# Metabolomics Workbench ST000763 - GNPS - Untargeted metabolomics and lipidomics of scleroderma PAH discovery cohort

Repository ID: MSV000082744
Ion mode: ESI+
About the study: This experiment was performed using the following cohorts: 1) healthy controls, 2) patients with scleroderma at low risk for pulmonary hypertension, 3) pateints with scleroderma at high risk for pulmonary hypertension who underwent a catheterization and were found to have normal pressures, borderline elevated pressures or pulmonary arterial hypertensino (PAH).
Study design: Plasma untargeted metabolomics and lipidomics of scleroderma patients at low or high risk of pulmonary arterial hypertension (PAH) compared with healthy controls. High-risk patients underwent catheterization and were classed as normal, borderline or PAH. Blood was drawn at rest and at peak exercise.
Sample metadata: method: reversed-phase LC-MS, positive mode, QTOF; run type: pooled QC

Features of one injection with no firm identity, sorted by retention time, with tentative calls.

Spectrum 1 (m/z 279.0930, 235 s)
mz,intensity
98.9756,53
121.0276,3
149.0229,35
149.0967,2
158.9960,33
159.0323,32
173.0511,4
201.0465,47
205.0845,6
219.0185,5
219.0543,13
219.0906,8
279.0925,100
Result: The ion is C18H16OP+. Much of the strong signal is not assigned to this ion.

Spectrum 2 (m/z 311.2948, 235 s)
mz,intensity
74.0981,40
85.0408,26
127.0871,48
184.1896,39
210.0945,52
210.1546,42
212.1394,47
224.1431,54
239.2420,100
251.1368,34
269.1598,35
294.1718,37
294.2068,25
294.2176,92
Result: Tentative composition C20H39O2+.

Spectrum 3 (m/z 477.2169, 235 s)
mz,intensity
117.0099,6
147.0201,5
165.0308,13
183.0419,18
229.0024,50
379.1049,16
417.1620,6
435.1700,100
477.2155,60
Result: Tentative composition C22H39O7P2+. This scan alone may not settle the call.
Assigned peaks: 147.0201 C5H8O3P+ | 165.0308 C5H10O4P+ | 229.0024 C5H11O6P2+ | 417.1620 C19H31O6P2+ loss of C3H8O | 435.1700 C19H33O7P2+ loss of C3H6 | 477.2155 C22H39O7P2+ (precursor)
